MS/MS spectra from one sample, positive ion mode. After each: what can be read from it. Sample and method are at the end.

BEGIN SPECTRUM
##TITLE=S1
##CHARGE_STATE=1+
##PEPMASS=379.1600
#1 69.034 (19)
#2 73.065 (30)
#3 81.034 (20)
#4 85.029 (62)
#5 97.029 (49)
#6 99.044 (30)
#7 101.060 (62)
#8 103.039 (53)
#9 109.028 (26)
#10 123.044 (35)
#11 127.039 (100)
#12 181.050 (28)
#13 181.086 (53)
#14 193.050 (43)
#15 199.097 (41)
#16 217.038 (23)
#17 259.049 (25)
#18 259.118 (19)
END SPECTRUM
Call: Ion formula C16H27O10+; adduct and structure open. A better scan would help confirm this. (p = 0.95). It comes off at 1.5 min.
Peak assignments: 69.034 C4H5O+ | 73.065 C4H9O+ | 81.034 C5H5O+ | 85.029 C4H5O2+ | 97.029 C5H5O2+ | 99.044 C5H7O2+ | 101.060 C5H9O2+ | 103.039 C4H7O3+ | 109.028 C6H5O2+ | 123.044 C7H7O2+ | 127.039 C6H7O3+ | 181.050 C9H9O4+ loss of C7H18O6 | 181.086 C10H13O3+ loss of C6H14O7 | 193.050 C10H9O4+ loss of C6H18O6 | 199.097 C10H15O4+ loss of C6H12O6 | 259.118 C12H19O6+ loss of C4H8O4

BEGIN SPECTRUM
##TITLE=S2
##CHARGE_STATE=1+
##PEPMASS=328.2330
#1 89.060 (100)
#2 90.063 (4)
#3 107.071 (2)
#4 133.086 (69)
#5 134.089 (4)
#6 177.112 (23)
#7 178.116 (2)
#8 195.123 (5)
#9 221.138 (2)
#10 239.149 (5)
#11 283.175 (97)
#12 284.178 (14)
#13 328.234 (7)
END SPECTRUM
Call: Tentatively CCOCCOCCOCCOCCOCCOCCO (C14H30O7, [M+NH4]+). Class: Organooxygen compounds. (p = 0.63). It comes off at 1.5 min.
Candidates for C14H30O7 [M+NH4]+, with the chance of each: CCOCCOCCOCCOCCOCCOCCO: 63% | not listed: 37%
Peak assignments: 89.060 C4H9O2+ | 133.086 C6H13O3+ loss of C8H21NO4 | 177.112 C8H17O4+ loss of C6H17NO3 | 195.123 C8H19O5+ loss of C6H15NO2 | 239.149 C10H23O6+ loss of C4H11NO | 283.175 C12H27O7+ loss of C2H7N | 328.234 C14H34NO7+ precursor

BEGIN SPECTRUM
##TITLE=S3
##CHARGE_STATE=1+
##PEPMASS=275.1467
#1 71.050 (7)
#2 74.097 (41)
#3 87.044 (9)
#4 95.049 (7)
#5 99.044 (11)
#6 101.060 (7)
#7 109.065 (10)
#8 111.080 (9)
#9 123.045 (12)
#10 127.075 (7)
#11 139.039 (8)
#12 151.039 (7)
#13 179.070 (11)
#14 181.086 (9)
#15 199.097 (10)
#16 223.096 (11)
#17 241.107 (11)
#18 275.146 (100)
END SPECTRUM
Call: Best ion formula, uncertain: C11H24NaO6+. This ion alone may not settle the call. It comes off at 1.4 min.

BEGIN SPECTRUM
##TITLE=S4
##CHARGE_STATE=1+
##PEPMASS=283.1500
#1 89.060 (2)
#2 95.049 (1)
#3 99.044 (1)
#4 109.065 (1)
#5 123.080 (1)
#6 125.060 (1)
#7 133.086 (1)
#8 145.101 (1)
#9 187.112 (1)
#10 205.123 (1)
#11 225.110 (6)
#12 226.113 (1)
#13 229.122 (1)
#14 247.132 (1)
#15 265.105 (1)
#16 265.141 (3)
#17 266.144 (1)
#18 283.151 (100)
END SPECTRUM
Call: C13H24NaO5+; most likely C13H24O5 as [M+Na]+. No structure assigned. (p = 0.90). It comes off at 1.5 min.
Peak assignments: 89.060 C4H9O2+ loss of C9H15NaO3 | 95.049 C6H7O+ loss of C7H17NaO4 | 99.044 C5H7O2+ loss of C8H17NaO3 | 109.065 C7H9O+ loss of C6H15NaO4 | 125.060 C7H9O2+ loss of C6H15NaO3 | 133.086 C6H13O3+ loss of C7H11NaO2 | 145.101 C11H13+ loss of C2H11NaO5 | 187.112 C13H15O+ loss of H9NaO4 | 205.123 C13H17O2+ loss of H7NaO3 | 225.110 C10H18NaO4+ loss of C3H6O | 265.141 C13H22NaO4+ loss of H2O | 283.151 C13H24NaO5+ precursor

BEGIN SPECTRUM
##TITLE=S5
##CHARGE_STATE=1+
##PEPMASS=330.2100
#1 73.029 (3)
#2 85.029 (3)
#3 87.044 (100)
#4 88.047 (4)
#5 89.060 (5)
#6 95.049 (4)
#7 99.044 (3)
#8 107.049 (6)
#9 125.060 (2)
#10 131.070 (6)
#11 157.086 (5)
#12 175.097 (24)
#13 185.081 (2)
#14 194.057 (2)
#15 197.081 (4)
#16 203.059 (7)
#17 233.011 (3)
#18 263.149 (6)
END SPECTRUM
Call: Low-mass fragments fit 89.060 C4H9O2+, 87.044 C4H7O2+. Candidate ion formulas, none certain: C17H32NO3S+, score 0.28. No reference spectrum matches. It comes off at 1.6 min.

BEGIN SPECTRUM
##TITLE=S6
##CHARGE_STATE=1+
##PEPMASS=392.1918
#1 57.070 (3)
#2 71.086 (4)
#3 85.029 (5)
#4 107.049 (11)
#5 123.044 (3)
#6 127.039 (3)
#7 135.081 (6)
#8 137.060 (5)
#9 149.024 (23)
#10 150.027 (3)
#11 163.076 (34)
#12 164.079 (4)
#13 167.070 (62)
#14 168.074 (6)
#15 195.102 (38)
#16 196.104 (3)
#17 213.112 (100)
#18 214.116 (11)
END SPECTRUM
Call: [M+NH4]+ of C17H26O9; a weak lead is Dihydrosyringin, COc1cc(CCCO)cc(OC)c1OC1OC(CO)C(O)C(O)C1O or something close to it. Class: Organooxygen compounds. (p = 0.62). It comes off at 1.6 min.
Candidates for C17H26O9 [M+NH4]+, with the chance of each: Dihydrosyringin, COc1cc(CCCO)cc(OC)c1OC1OC(CO)C(O)C(O)C1O: 62% | not listed: 38%
Peak assignments: 85.029 C4H5O2+ | 107.049 C7H7O+ | 135.081 C9H11O+ | 137.060 C8H9O2+ | 149.024 C8H5O3+ | 163.076 C10H11O2+ | 167.070 C9H11O3+ | 195.102 C11H15O3+ loss of C6H15NO6 | 213.112 C11H17O4+ loss of C6H13NO5

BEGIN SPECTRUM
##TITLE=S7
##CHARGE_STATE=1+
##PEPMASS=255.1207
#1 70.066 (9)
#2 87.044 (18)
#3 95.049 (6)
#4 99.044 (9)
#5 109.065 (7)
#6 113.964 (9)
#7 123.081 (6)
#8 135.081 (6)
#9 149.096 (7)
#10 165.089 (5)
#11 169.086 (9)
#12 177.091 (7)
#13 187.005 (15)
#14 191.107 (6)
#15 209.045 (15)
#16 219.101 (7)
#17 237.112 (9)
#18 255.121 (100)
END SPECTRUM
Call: Low-mass fragments fit 87.044 C4H7O2+, 70.066 C4H8N+. Often a marker: 70.066 (proline immonium); isomers are possible. No formula scored well. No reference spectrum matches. It comes off at 1.6 min.

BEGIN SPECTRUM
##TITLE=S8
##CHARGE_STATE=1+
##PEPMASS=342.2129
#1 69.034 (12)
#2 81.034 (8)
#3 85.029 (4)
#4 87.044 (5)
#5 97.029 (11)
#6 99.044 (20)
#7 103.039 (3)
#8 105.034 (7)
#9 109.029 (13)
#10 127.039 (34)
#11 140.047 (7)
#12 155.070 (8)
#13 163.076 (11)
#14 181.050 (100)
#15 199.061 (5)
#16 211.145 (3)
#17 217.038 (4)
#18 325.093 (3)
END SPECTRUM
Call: Best ion formula, uncertain: C14H32NO8+. (p = 0.67). It comes off at 1.5 min.
Peak assignments: 69.034 C4H5O+ | 81.034 C5H5O+ | 85.029 C4H5O2+ | 87.044 C4H7O2+ | 97.029 C5H5O2+ | 99.044 C5H7O2+ | 105.034 C7H5O+ | 109.029 C6H5O2+ | 127.039 C6H7O3+ | 155.070 C8H11O3+ loss of C6H21NO5 | 163.076 C10H11O2+ loss of C4H21NO6 | 181.050 C9H9O4+ loss of C5H23NO4

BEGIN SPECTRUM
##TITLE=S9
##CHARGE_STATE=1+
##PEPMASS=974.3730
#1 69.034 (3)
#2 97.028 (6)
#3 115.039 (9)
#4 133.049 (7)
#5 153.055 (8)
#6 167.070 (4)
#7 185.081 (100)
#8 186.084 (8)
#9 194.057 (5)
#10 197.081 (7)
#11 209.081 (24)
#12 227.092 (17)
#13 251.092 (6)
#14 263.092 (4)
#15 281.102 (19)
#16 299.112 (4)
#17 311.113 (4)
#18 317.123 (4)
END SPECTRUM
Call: Best ion formula, uncertain: C40H64NO26+. (p = 0.67). It comes off at 1.6 min.
Peak assignments: 97.028 C5H5O2+ | 115.039 C5H7O3+ | 133.049 C5H9O4+ | 153.055 C8H9O3+ | 185.081 C9H13O4+ | 197.081 C10H13O4+ | 209.081 C11H13O4+ | 227.092 C11H15O5+ | 251.092 C13H15O5+ | 263.092 C14H15O5+ | 281.102 C14H17O6+

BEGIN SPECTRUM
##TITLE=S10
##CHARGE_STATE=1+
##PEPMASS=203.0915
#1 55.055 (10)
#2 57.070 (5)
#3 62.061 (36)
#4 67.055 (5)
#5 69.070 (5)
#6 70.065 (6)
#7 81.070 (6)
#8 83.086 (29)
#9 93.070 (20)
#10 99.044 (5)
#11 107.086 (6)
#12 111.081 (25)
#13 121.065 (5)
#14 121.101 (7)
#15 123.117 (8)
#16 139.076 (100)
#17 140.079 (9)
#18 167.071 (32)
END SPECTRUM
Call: C9H15O5+; most likely C9H14O5 as [M+H]+. No structure assigned. (p = 0.85). It comes off at 1.5 min.
Peak assignments: 55.055 C4H7+ loss of C5H8O5 | 57.070 C4H9+ loss of C5H6O5 | 67.055 C5H7+ loss of C4H8O5 | 69.070 C5H9+ loss of C4H6O5 | 81.070 C6H9+ loss of C3H6O5 | 83.086 C6H11+ loss of C3H4O5 | 93.070 C7H9+ loss of C2H6O5 | 99.044 C5H7O2+ loss of C4H8O3 | 107.086 C8H11+ loss of CH4O5 | 111.081 C7H11O+ loss of C2H4O4 | 121.065 C8H9O+ loss of CH6O4 | 139.076 C8H11O2+ loss of CH2O2 + H2O | 167.071 C9H11O3+ loss of 2 H2O

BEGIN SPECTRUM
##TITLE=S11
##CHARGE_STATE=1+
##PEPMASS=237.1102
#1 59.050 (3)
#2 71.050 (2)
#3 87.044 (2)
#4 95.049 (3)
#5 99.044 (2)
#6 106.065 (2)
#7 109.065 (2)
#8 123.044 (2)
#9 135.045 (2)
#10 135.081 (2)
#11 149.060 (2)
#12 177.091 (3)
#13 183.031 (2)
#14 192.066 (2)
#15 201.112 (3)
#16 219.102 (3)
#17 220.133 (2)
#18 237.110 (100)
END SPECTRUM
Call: C11H18NaO4+; most likely C11H18O4 as [M+Na]+. No structure assigned. A better scan would help confirm this. (p = 0.80). It comes off at 1.5 min.
Peak assignments: 59.050 C3H7O+ loss of C8H11NaO3 | 71.050 C4H7O+ loss of C7H11NaO3 | 87.044 C4H7O2+ loss of C7H11NaO2 | 95.049 C6H7O+ loss of C5H11NaO3 | 99.044 C5H7O2+ loss of C6H11NaO2 | 109.065 C7H9O+ loss of C4H9NaO3 | 123.044 C7H7O2+ loss of C4H11NaO2 | 135.045 C8H7O2+ loss of C3H11NaO2 | 135.081 C9H11O+ loss of C2H7NaO3 | 149.060 C9H9O2+ loss of C2H9NaO2 | 177.091 C11H13O2+ loss of H5NaO2 | 201.112 C10H17O4+ loss of CHNa | 237.110 C11H18NaO4+ precursor

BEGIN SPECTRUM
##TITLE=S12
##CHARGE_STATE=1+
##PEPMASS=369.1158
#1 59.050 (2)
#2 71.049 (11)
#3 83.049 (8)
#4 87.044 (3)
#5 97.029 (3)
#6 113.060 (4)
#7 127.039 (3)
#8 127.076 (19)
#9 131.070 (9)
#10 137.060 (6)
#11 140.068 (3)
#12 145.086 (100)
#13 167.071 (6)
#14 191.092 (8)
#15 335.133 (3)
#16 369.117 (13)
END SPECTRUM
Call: C15H22NaO9+; most likely C15H22O9 as [M+Na]+. No structure assigned. A better scan would help confirm this. (p = 0.72). It comes off at 1.6 min.
Peak assignments: 71.049 C4H7O+ | 83.049 C5H7O+ | 127.076 C7H11O2+ | 131.070 C6H11O3+ | 137.060 C8H9O2+ | 145.086 C7H13O3+ | 167.071 C9H11O3+ | 191.092 C8H15O5+ loss of C7H7NaO4 | 369.117 C15H22NaO9+ precursor

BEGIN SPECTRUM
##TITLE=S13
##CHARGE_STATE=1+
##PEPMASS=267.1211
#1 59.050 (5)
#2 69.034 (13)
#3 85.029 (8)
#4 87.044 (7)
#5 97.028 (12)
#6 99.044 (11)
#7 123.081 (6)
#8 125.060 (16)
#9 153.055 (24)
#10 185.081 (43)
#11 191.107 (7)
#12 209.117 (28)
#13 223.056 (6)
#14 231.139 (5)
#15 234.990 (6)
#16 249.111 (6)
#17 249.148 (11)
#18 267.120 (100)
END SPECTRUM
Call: Best ion formula, uncertain: C12H20NaO5+. A better scan would help confirm this. (p = 0.73). It comes off at 1.6 min.
Peak assignments: 59.050 C3H7O+ | 69.034 C4H5O+ loss of C8H15NaO4 | 85.029 C4H5O2+ loss of C8H15NaO3 | 87.044 C4H7O2+ loss of C8H13NaO3 | 97.028 C5H5O2+ loss of C7H15NaO3 | 99.044 C5H7O2+ loss of C7H13NaO3 | 125.060 C7H9O2+ loss of C5H11NaO3 | 153.055 C8H9O3+ loss of C4H11NaO2 | 185.081 C9H13O4+ loss of C3H7NaO | 191.107 C12H15O2+ loss of H5NaO3 | 209.117 C12H17O3+ loss of H3NaO2 | 249.111 C12H18NaO4+ loss of H2O | 267.120 C12H20NaO5+ precursor

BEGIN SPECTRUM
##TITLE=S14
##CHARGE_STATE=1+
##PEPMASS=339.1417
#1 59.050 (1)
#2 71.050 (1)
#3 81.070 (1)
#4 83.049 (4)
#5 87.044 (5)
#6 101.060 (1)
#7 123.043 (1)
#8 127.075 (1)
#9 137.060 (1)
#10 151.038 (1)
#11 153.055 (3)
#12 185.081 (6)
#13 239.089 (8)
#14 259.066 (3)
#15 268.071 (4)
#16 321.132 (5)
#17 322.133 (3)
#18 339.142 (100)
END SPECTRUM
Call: Best ion formula, uncertain: C15H24NaO7+. (p = 0.82). It comes off at 1.6 min.
Peak assignments: 59.050 C3H7O+ | 71.050 C4H7O+ | 81.070 C6H9+ | 83.049 C5H7O+ | 87.044 C4H7O2+ | 101.060 C5H9O2+ | 123.043 C5H8NaO2+ | 127.075 C7H11O2+ | 137.060 C8H9O2+ | 151.038 C6H8NaO3+ loss of C9H16O4 | 153.055 C8H9O3+ loss of C7H15NaO4 | 185.081 C9H13O4+ loss of C6H11NaO3 | 239.089 C10H16NaO5+ loss of C5H8O2 | 321.132 C15H22NaO6+ loss of H2O | 339.142 C15H24NaO7+ precursor

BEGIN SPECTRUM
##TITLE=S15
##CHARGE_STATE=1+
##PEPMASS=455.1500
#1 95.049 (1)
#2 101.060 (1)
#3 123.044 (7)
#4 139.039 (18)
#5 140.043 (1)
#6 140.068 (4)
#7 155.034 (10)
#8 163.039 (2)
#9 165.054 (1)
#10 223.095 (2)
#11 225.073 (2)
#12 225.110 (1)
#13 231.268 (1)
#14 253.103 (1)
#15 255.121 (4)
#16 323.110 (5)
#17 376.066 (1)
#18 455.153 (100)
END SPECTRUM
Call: Low-mass fragments fit 123.044 C7H7O2+, 101.060 C5H9O2+. No formula scored well. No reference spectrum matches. It comes off at 1.5 min.

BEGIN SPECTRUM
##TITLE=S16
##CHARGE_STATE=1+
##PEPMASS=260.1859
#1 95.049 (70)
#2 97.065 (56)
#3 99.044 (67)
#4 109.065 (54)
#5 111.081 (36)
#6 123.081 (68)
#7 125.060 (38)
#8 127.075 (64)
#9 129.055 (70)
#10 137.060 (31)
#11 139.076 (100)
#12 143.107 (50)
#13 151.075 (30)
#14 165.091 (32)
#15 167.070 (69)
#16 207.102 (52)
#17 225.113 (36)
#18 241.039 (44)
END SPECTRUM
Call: C13H26NO4+; most likely C13H22O4 as [M+NH4]+. No structure assigned. A better scan would help confirm this. (p = 0.76). It comes off at 1.5 min.
Peak assignments: 95.049 C6H7O+ loss of C7H19NO3 | 97.065 C6H9O+ loss of C7H17NO3 | 99.044 C5H7O2+ loss of C8H19NO2 | 109.065 C7H9O+ loss of C6H17NO3 | 111.081 C7H11O+ loss of C6H15NO3 | 125.060 C7H9O2+ loss of C6H17NO2 | 127.075 C7H11O2+ loss of C6H15NO2 | 129.055 C6H9O3+ loss of C7H17NO | 137.060 C8H9O2+ loss of C5H17NO2 | 139.076 C8H11O2+ loss of C5H15NO2 | 143.107 C8H15O2+ loss of C5H11NO2 | 165.091 C10H13O2+ loss of C3H13NO2

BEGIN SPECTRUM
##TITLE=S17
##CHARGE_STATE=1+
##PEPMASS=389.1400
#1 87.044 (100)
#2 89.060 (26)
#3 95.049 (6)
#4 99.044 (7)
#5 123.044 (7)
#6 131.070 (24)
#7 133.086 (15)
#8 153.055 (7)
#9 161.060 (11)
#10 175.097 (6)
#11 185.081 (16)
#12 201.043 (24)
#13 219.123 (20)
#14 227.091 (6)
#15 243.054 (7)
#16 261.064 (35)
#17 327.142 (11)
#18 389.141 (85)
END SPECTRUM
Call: C15H26NaO10+; most likely C15H26O10 as [M+Na]+. No structure assigned. This ion alone may not settle the call. (p = 0.82). It comes off at 1.6 min.
Peak assignments: 87.044 C4H7O2+ | 89.060 C4H9O2+ | 95.049 C6H7O+ | 99.044 C5H7O2+ | 123.044 C7H7O2+ | 131.070 C6H11O3+ | 133.086 C6H13O3+ | 153.055 C8H9O3+ | 161.060 C10H9O2+ | 175.097 C8H15O4+ | 185.081 C9H13O4+ | 219.123 C10H19O5+ loss of C5H7NaO5 | 227.091 C11H15O5+ loss of C4H11NaO5 | 327.142 C14H24NaO7+ loss of CH2O3 | 389.141 C15H26NaO10+ precursor

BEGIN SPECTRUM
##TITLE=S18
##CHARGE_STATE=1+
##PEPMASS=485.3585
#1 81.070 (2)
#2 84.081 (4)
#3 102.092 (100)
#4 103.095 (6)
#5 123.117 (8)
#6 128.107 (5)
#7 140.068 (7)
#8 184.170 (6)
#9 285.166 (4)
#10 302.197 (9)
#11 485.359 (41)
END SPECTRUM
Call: [M+H]+ of C26H48N2O6, probably CC1(C)CC(OC(=O)CCC(=O)OC2CC(C)(C)N(CCO)C(C)(C)C2)CC(C)(C)N1CCO. Class: Piperidines. (p = 0.72). It comes off at 1.5 min.
Candidates for C26H48N2O6 [M+H]+, with the chance of each: CC1(C)CC(OC(=O)CCC(=O)OC2CC(C)(C)N(CCO)C(C)(C)C2)CC(C)(C)N1CCO: 72% | CCON1C(C)(C)CC(OC(=O)CCC(=O)OC2CC(C)(C)N(OCC)C(C)(C)C2)CC1(C)C: 4% | not listed: 24%
Peak assignments: 84.081 C5H10N+ tetrahydropyridinium (piperidine type) | 102.092 C5H12NO+ | 123.117 C9H15+ | 128.107 C7H14NO+ | 184.170 C11H22NO+ from *C1CC(C)(C)N(CCO)C(C)(C)C1 | 302.197 C15H28NO5+ from *OC(=O)CCC(=O)OC1CC(C)(C)N(CCO)C(C)(C)C1 | 485.359 C26H49N2O6+ precursor

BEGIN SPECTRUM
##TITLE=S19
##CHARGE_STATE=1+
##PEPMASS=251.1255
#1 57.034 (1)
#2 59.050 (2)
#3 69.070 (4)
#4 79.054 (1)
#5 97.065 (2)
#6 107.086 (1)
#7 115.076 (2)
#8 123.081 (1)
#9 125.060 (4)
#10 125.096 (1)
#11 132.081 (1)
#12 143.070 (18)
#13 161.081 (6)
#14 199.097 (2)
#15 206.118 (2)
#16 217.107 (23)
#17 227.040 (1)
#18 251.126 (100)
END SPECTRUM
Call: Best ion formula, uncertain: C12H20NaO4+. (p = 0.59). It comes off at 1.6 min.
Peak assignments: 59.050 C3H7O+ loss of C9H13NaO3 | 69.070 C5H9+ loss of C7H11NaO4 | 97.065 C6H9O+ loss of C6H11NaO3 | 115.076 C6H11O2+ loss of C6H9NaO2 | 125.060 C7H9O2+ loss of C5H11NaO2 | 143.070 C7H11O3+ loss of C5H9NaO | 161.081 C7H13O4+ loss of C5H7Na | 199.097 C10H15O4+ loss of C2H5Na | 251.126 C12H20NaO4+ precursor

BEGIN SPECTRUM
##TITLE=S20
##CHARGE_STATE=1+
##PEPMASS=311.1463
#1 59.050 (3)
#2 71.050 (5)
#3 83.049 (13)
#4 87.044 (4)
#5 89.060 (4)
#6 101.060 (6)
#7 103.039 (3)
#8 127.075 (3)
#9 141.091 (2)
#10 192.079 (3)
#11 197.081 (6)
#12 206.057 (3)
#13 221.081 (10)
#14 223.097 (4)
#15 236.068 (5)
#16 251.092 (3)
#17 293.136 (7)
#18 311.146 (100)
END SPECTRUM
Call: C14H24NaO6+; most likely C14H24O6 as [M+Na]+. No structure assigned. A better scan would help confirm this. (p = 0.70). It comes off at 1.5 min.
Peak assignments: 59.050 C3H7O+ | 71.050 C4H7O+ | 83.049 C5H7O+ | 87.044 C4H7O2+ | 89.060 C4H9O2+ | 101.060 C5H9O2+ | 103.039 C4H7O3+ | 127.075 C7H11O2+ loss of C7H13NaO4 | 141.091 C8H13O2+ loss of C6H11NaO4 | 192.079 C11H12O3+• | 197.081 C10H13O4+ loss of C4H11NaO2 | 223.097 C12H15O4+ loss of C2H9NaO2 | 293.136 C14H22NaO5+ loss of H2O | 311.146 C14H24NaO6+ precursor

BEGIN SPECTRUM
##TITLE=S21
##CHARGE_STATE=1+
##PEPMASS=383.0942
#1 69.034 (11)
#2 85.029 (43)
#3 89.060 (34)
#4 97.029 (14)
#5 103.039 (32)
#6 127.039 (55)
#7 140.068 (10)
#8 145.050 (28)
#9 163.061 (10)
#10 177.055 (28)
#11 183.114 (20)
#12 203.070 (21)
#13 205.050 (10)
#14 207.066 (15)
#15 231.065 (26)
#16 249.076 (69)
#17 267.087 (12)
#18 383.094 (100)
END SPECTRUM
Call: [M+Na]+ of C15H20O10; probably Benzoic acid + 1O, 2MeO, O-Hex, COc1cc(C(=O)OC2OC(CO)C(O)C(O)C2O)cc(OC)c1O or a near isomer. A better scan would help confirm this. (p = 0.71). It comes off at 1.5 min.
Candidates for C15H20O10 [M+Na]+, with the chance of each: Benzoic acid + 1O, 2MeO, O-Hex, COc1cc(C(=O)OC2OC(CO)C(O)C(O)C2O)cc(OC)c1O: 11% | Glucosyringic acid, COc1cc(C(=O)O)cc(OC)c1OC1OC(CO)C(O)C(O)C1O: 3% | not listed: 86%
Peak assignments: 69.034 C4H5O+ | 85.029 C4H5O2+ | 89.060 C4H9O2+ | 97.029 C5H5O2+ | 103.039 C4H7O3+ | 127.039 C6H7O3+ | 145.050 C6H9O4+ | 163.061 C6H11O5+ | 177.055 C10H9O3+ | 203.070 C12H11O3+ loss of C3H9NaO7 | 205.050 C11H9O4+ loss of C4H11NaO6 | 207.066 C11H11O4+ loss of C4H9NaO6 | 231.065 C13H11O4+ loss of C2H9NaO6 | 249.076 C13H13O5+ loss of C2H7NaO5 | 267.087 C13H15O6+ loss of C2H5NaO4 | 383.094 C15H20NaO10+ precursor

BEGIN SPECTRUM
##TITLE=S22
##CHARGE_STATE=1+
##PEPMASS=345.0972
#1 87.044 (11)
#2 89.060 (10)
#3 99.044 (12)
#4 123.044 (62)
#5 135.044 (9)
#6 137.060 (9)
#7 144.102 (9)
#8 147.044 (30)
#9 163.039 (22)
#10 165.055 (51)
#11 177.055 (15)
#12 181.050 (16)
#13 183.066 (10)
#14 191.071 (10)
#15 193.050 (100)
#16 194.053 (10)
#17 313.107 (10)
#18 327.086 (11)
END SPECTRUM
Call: C18H17O7+; most likely C18H16O7 as [M+H]+. No structure assigned. (p = 0.81). It comes off at 1.5 min.
Peak assignments: 87.044 C4H7O2+ | 89.060 C4H9O2+ | 99.044 C5H7O2+ | 123.044 C7H7O2+ | 135.044 C8H7O2+ | 137.060 C8H9O2+ | 147.044 C9H7O2+ loss of C9H10O5 | 163.039 C9H7O3+ loss of C9H10O4 | 165.055 C9H9O3+ loss of C9H8O4 | 177.055 C10H9O3+ loss of C8H8O4 | 181.050 C9H9O4+ loss of C9H8O3 | 183.066 C9H11O4+ loss of C9H6O3 | 191.071 C11H11O3+ loss of C7H6O4 | 193.050 C10H9O4+ loss of C8H8O3 | 327.086 C18H15O6+ loss of H2O

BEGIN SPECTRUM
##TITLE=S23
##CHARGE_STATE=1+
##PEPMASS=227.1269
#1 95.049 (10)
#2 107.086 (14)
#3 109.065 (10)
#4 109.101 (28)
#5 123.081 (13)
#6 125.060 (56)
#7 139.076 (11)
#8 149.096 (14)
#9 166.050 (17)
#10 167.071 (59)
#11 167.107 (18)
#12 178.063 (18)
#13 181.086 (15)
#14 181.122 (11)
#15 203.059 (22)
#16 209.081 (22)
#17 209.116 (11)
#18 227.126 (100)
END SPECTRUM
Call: Losses from the precursor: H2O to 209.116, CH2O2 to 181.122, C2H6O to 181.086, C2H4O2 to 167.107. Candidate ion formulas, none certain: C12H19O4+, score 0.81. Assuming C12H19O4+: fragment formulas: 209.116 C12H17O3+, 181.122 C11H17O2+, 181.086 C10H13O3+, 167.107 C10H15O2+, 167.071 C9H11O3+, 149.096 C10H13O+, 139.076 C8H11O2+, 125.060 C7H9O2+, 109.101 C8H13+, 109.065 C7H9O+, 107.086 C8H11+, 95.049 C6H7O+. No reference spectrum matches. It comes off at 1.6 min.

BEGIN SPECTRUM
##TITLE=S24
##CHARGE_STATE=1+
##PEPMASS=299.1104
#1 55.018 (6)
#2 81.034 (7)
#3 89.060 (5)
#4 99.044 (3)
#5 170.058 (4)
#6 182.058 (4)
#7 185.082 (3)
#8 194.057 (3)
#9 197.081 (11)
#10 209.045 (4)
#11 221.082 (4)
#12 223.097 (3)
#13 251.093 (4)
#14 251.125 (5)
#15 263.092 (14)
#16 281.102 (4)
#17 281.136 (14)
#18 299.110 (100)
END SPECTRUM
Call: Low-mass fragments fit 89.060 C4H9O2+, 81.034 C5H5O+, 55.018 C3H3O+. Often a marker: 89.060 (polyethylene glycol unit); isomers are possible. No formula scored well. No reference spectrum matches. It comes off at 1.5 min.

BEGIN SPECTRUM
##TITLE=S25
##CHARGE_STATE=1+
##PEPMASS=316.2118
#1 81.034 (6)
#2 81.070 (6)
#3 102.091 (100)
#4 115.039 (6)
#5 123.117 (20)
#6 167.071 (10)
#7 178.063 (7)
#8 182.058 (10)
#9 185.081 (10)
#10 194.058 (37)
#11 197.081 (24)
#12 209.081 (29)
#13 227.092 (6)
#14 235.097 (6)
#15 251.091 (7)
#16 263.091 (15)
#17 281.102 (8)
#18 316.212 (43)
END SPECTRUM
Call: C16H30NO5+; most likely C16H29NO5 as [M+H]+. No structure assigned. A better scan would help confirm this. (p = 0.91). It comes off at 1.6 min.
Candidates for C16H29NO5 [M+H]+, with the chance of each: COC(=O)CCC(=O)OCCN1C(C)(C)CC(O)CC1(C)C: 40% | C=C(CC(=O)OC)OOCCN1C(C)(C)CC(O)CC1(C)C: 4% | not listed: 56%
Peak assignments: 81.034 C5H5O+ | 81.070 C6H9+ | 102.091 C5H12NO+ | 115.039 C5H7O3+ | 123.117 C9H15+ loss of C7H15NO5 | 167.071 C9H11O3+ loss of C7H19NO2 | 185.081 C9H13O4+ loss of C7H17NO | 316.212 C16H30NO5+ precursor

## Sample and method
Source: Homo sapiens
Instrument: Q Exactive
Sample metadata: material: arm skin swab; time: day 2; method: C18 reverse phase, positive ESI, Q Exactive; extract: ethanol-water (9:1)
Repository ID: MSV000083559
